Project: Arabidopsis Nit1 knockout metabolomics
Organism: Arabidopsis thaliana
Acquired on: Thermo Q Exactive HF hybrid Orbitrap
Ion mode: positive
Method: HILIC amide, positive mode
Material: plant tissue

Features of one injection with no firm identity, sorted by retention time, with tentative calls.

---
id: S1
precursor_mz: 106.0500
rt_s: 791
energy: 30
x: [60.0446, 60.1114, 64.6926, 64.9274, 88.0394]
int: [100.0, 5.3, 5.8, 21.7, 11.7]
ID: Tentatively SERINE, NC(CO)C(=O)O (C3H7NO3, [M+H]+). Class: Carboxylic acids and derivatives. Estimated probability 0.62.
Ranked candidates for C3H7NO3 [M+H]+: SERINE, NC(CO)C(=O)O, p=0.62; none of these, p=0.38
Annotated peaks: 88.0394 = C3H6NO2+ loss of H2O; 60.0446 = C2H6NO+ loss of CH2O2

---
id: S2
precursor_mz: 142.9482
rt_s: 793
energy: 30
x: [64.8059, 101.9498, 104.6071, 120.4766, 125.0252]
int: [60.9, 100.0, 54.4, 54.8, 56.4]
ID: Reads as inorganic or metal-containing ion. A better scan would help confirm this. Estimated probability 0.78.

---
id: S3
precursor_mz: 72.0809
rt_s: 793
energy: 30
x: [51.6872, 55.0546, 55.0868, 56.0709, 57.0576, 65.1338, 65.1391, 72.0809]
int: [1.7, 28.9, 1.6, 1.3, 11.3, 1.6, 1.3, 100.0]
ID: The ion is C4H10N+. Possibly formed in the source. Estimated probability 1.00.
Annotated peaks: 72.0809 = precursor; 55.0546 = C4H7+ loss of NH3

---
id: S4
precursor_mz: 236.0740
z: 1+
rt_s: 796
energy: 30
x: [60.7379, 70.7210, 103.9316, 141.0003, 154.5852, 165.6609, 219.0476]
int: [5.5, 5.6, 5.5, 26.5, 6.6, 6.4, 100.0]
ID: The ion is C12H14NO2S+. Estimated probability 1.00.
Annotated peaks: 219.0476 = C12H11O2S+ loss of NH3; 141.0003 = C6H5O2S+ loss of C6H9N

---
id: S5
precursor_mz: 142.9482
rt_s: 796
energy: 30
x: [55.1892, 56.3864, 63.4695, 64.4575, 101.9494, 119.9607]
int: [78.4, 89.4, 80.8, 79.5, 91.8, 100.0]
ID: Reads as inorganic or metal-containing ion. A better scan would help confirm this. Estimated probability 0.78.

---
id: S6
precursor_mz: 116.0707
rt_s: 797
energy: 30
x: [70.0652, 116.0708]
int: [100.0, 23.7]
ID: Likely formula C5H9NO2 ([M+H]+, ion C5H10NO2+). Class: Carboxylic acids and derivatives. A better scan would help confirm this. Estimated probability 0.73.
Ranked candidates for C5H9NO2 [M+H]+: Proline, O=C(O)C1CCCN1, p=0.32; none of these, p=0.68
Annotated peaks: 116.0708 = precursor; 70.0652 = C4H8N+ loss of CH2O2

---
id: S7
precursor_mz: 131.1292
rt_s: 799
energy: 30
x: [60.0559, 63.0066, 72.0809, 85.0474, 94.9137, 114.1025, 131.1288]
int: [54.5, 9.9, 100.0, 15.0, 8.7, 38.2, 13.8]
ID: Tentatively Agmatine, N=C(N)NCCCCN (C5H14N4, [M+H]+). Estimated probability 0.68.
Ranked candidates for C5H14N4 [M+H]+: Agmatine, N=C(N)NCCCCN, p=0.68; none of these, p=0.32
Annotated peaks: 131.1288 = precursor; 114.1025 = C5H12N3+ loss of NH3; 72.0809 = C4H10N+ loss of CH5N3

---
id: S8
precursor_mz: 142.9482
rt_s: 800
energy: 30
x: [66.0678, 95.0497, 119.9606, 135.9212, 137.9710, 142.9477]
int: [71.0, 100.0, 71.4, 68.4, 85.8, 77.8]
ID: Reads as inorganic or metal-containing ion. A better scan would help confirm this. Estimated probability 0.78.
